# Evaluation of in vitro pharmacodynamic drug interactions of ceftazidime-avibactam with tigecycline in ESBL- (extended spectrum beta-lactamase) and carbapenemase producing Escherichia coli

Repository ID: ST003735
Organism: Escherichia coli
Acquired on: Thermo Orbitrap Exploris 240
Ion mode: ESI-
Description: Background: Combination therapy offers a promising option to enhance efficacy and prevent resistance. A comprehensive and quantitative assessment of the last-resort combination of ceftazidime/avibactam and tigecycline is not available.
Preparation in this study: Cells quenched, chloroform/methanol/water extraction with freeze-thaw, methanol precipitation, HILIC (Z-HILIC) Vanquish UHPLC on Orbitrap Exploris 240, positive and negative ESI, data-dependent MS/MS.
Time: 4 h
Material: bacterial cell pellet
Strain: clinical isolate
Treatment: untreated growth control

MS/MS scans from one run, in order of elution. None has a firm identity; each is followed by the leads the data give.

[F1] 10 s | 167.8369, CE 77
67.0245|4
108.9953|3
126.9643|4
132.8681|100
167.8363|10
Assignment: Reads as inorganic or metal-containing ion. (p = 0.65)

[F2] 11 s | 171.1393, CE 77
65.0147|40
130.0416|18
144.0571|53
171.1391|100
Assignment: C10H19O2-; most likely C10H20O2 as [M-H]-. No structure assigned. The spectrum may be mixed.

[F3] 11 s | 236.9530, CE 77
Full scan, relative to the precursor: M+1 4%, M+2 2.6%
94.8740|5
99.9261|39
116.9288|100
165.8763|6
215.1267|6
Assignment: Reads as inorganic or metal-containing ion. (p = 0.65)

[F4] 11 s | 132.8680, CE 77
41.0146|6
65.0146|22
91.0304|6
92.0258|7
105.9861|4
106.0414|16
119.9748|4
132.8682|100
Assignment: Unassigned. The spectrum may be mixed.

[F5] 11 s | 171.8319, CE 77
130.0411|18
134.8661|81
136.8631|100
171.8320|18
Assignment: Reads as inorganic or metal-containing ion. This scan alone may not settle the call. (p = 0.78)

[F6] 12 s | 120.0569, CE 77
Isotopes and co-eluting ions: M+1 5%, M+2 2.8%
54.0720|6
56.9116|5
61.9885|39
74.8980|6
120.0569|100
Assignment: Composition C6H6N3-; not identified further. This scan alone may not settle the call.

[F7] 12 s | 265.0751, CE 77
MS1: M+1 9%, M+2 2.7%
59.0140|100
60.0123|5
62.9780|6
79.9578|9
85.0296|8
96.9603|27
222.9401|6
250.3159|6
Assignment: Composition C10H17O6S-; not identified further. This scan alone may not settle the call. (p = 0.92).
Peak formulas, by exact mass: 59.0140 C2H3O2-; 85.0296 C4H5O2-; 96.9603 HO4S-

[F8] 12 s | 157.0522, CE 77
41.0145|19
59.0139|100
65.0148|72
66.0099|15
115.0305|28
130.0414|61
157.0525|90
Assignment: C8H5N4-; most likely C8H6N4 as [M-H]-. No structure assigned. (p = 0.92) The spectrum may be mixed.
Peak formulas, by exact mass: 65.0148 C3HN2-; 130.0414 C7H4N3-; 157.0525 precursor
Possible structures for C8H6N4 [M-H]- (probability): 0.05 [3-(cyanoamino)phenyl]cyanamide, N#CNc1cccc(NC#N)c1; 0.05 [2-(cyanoamino)phenyl]cyanamide, N#CNc1ccccc1NC#N; 0.05 quinoxaline-2,3-diimine, N=C1N=c2ccccc2=NC1=N; 0.04 [4-(cyanoamino)phenyl]cyanamide, N#CNc1ccc(NC#N)cc1; 0.81 something else

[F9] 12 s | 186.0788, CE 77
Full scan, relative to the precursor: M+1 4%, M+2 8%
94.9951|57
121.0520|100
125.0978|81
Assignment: Best ion formula, uncertain: C9H8N5-.

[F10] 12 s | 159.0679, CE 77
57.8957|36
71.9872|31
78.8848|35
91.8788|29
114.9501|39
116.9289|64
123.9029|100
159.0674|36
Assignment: Composition C8H7N4-; not identified further. This scan alone may not settle the call. Much of the strong signal is not assigned to this ion. The spectrum may be mixed.

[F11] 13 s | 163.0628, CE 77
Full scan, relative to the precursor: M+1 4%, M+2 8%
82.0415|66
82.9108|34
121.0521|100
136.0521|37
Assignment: C7H7N4O-; most likely C7H8N4O as [M-H]-. No structure assigned. (p = 0.71).
Peak formulas, by exact mass: 82.0415 C3H4N3-; 121.0521 C5H5N4-; 136.0521 C6H6N3O-

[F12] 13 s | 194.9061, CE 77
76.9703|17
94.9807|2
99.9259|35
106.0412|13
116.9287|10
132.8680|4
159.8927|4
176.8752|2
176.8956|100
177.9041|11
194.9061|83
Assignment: Reads as inorganic or metal-containing ion. (p = 0.80)

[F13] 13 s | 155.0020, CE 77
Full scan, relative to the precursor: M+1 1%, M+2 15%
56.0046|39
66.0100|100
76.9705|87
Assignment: Best ion formula, uncertain: C3H7O5S-. This scan alone may not settle the call.

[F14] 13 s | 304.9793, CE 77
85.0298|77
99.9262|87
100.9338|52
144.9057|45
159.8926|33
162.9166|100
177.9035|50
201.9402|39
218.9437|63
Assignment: Reads as inorganic or metal-containing ion. (p = 0.80)

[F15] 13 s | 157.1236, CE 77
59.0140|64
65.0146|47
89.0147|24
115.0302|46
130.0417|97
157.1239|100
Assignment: C9H17O2-; most likely C9H18O2 as [M-H]-. No structure assigned. The spectrum may be mixed.

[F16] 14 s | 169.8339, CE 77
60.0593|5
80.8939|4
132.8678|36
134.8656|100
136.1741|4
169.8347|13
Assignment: Reads as inorganic or metal-containing ion. This scan alone may not settle the call. (p = 0.78)

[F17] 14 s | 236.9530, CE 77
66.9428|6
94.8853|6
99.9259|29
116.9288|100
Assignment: Reads as inorganic or metal-containing ion. (p = 0.65)

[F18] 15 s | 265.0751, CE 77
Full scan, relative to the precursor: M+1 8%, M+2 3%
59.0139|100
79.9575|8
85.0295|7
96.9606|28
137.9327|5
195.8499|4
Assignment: Composition C10H17O6S-; not identified further. This scan alone may not settle the call. (p = 0.92).
Peak formulas, by exact mass: 59.0139 C2H3O2-; 85.0295 C4H5O2-; 96.9606 HO4S-

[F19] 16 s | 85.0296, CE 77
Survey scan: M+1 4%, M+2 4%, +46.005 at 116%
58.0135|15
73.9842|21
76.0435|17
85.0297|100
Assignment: Composition C4H5O2-; not identified further.

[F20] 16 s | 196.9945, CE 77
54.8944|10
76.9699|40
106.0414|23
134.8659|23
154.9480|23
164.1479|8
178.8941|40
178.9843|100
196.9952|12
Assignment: Reads as inorganic or metal-containing ion. This scan alone may not settle the call. (p = 0.78) The spectrum may be mixed.

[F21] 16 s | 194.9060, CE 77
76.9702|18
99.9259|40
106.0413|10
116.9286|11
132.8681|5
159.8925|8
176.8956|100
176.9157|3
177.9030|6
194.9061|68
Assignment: Reads as inorganic or metal-containing ion. (p = 0.80)

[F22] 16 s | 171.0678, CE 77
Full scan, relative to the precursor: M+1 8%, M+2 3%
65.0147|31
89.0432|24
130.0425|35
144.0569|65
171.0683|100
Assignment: C9H7N4-; most likely C9H8N4 as [M-H]-. No structure assigned. (p = 0.86).
Peak formulas, by exact mass: 65.0147 C3HN2-; 144.0569 C8H6N3-; 171.0683 precursor
